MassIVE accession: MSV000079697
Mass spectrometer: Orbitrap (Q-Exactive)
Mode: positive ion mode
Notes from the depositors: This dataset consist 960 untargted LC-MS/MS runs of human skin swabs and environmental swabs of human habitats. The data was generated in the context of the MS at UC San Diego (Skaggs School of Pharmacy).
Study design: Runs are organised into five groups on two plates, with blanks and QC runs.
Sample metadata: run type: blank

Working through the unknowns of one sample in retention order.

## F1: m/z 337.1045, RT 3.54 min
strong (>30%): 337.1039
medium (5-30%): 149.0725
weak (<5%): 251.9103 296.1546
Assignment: Best ion formula, uncertain: C18H18NaO5+. This scan alone may not settle the call.

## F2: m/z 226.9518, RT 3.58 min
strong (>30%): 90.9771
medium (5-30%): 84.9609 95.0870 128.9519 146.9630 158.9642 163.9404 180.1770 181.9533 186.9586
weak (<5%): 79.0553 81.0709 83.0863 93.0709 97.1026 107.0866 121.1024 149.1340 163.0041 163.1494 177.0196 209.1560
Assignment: Likely inorganic or metal-containing ion.

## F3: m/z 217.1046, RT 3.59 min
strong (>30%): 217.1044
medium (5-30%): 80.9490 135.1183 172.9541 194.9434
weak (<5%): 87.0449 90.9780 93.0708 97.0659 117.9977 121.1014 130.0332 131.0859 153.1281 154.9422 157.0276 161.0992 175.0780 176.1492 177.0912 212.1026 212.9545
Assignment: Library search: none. Formula: undetermined. Small ions: 131.0859 C10H11+, 93.0708 C7H9+.

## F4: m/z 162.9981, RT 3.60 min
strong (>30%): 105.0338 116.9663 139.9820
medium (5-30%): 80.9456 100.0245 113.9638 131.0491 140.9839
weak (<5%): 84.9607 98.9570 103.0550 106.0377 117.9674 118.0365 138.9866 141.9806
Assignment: Likely inorganic or metal-containing ion.

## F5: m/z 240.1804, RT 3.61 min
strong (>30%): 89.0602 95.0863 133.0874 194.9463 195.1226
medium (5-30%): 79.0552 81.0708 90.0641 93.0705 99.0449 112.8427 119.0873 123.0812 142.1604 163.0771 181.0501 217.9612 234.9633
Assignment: Likely formula C10H22O5 ([M+NH4]+, ion C10H26NO5+). Class: Organooxygen compounds.
Peaks:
  m/z 79.0552 C6H7+
  m/z 81.0708 C6H9+
  m/z 89.0602 C4H9O2+
  m/z 93.0705 C7H9+
  m/z 95.0863 C7H11+
  m/z 99.0449 C5H7O2+
  m/z 123.0812 C8H11O+
  m/z 195.1226 C8H19O5+ loss of C2H7N
Chance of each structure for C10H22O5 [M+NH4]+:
  3,6,9,12-Tetraoxatetradecan-1-ol, CCOCCOCCOCCOCCO, p=0.28
  none of these, p=0.72

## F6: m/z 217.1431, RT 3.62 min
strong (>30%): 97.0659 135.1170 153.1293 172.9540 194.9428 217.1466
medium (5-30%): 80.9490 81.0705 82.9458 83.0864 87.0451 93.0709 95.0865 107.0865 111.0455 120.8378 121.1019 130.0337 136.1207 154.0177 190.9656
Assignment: Likely Undecanedioic acid, O=C(O)CCCCCCCCCC(=O)O (C11H20O4, [M+H]+).

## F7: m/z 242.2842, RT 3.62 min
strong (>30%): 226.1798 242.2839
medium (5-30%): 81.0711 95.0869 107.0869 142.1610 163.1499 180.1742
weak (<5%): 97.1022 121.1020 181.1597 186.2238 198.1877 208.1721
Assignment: The ion is C16H36N+. This scan alone may not settle the call. Some main peaks are unassigned, so the spectrum may be mixed.

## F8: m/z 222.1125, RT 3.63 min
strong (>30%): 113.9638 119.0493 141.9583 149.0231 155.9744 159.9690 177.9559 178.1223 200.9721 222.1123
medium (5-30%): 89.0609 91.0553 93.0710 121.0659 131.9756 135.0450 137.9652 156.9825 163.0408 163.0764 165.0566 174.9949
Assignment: Best ion formula, uncertain: C12H16NO3+. This scan alone may not settle the call. Some main peaks are unassigned, so the spectrum may be mixed.

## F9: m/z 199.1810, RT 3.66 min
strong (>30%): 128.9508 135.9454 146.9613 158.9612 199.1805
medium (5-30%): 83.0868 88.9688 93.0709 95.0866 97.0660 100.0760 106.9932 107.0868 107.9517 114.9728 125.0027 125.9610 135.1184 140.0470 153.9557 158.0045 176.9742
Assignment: Best ion formula, uncertain: C11H23N2O+. The call may need more than this one scan. Some main peaks are unassigned, so the spectrum may be mixed.

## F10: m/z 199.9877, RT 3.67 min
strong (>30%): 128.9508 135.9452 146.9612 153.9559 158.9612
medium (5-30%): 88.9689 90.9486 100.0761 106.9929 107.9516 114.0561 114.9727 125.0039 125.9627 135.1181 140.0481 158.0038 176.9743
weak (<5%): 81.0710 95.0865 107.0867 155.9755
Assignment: Likely inorganic or metal-containing ion.

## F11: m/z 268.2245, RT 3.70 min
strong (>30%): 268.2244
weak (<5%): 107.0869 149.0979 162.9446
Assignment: Best ion formula, uncertain: C14H31NNaO2+. Another ion of the same compound would help confirm this.

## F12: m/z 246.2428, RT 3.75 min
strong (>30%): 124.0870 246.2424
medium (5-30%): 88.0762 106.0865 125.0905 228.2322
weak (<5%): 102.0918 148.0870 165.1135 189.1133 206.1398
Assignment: The ion is C14H32NO2+.

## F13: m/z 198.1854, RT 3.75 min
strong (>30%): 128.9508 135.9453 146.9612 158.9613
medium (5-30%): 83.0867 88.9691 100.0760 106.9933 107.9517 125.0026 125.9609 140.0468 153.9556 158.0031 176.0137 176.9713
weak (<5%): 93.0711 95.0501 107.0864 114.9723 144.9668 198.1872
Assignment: The ion is C12H24NO+. This scan alone may not settle the call. Some main peaks are unassigned, so the spectrum may be mixed.

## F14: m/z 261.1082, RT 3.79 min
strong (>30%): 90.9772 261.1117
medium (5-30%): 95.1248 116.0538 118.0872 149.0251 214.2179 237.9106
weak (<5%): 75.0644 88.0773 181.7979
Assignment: Best ion formula, uncertain: C13H18NaO4+. This scan alone may not settle the call.

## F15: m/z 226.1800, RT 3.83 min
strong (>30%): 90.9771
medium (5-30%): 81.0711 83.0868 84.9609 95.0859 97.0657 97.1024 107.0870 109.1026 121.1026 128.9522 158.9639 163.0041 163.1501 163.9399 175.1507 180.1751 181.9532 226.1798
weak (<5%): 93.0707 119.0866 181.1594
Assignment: The ion is C13H24NO2+. This scan alone may not settle the call. Some main peaks are unassigned, so the spectrum may be mixed.

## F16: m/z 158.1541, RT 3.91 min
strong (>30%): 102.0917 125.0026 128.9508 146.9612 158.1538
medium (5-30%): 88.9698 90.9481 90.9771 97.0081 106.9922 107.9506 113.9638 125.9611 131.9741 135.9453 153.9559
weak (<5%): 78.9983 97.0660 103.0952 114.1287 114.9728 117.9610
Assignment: Best ion formula, uncertain: C9H20NO+. Some main peaks are unassigned, so the spectrum may be mixed.

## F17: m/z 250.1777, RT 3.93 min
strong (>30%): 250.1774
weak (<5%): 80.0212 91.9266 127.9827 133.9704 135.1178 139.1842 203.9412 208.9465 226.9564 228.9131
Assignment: Likely inorganic or metal-containing ion. This scan alone may not settle the call.

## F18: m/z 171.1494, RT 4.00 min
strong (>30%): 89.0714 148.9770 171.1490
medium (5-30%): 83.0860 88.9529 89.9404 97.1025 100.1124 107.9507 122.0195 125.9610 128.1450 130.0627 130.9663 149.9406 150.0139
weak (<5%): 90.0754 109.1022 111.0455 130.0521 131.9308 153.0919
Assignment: Best ion formula, uncertain: C9H19N2O+.

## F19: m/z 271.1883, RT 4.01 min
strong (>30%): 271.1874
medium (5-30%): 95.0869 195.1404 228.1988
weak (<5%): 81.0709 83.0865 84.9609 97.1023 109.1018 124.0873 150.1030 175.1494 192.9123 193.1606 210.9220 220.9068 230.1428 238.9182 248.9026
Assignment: Best ion formula, uncertain: C13H28NaO4+. Another ion of the same compound would help confirm this.

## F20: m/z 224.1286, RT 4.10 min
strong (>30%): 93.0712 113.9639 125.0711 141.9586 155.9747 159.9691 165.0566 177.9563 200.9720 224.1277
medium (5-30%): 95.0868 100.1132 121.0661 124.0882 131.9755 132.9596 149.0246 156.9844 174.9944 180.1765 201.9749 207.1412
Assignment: Best ion formula, uncertain: C12H18NO3+. The call may need more than this one scan. Some main peaks are unassigned, so the spectrum may be mixed.

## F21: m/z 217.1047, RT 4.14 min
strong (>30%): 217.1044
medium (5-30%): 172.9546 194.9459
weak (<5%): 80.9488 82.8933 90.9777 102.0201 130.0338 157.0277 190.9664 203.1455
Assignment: Likely inorganic or metal-containing ion.

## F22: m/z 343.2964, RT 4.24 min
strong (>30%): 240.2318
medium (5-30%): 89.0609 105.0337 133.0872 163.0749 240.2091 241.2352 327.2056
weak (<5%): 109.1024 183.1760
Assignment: The ion is C19H39N2O3+. Class: Carboxylic acids and derivatives. This scan alone may not settle the call.
Peaks:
  m/z 105.0337 C7H5O+
  m/z 163.0749 C10H11O2+
  m/z 240.2318 C15H30NO+
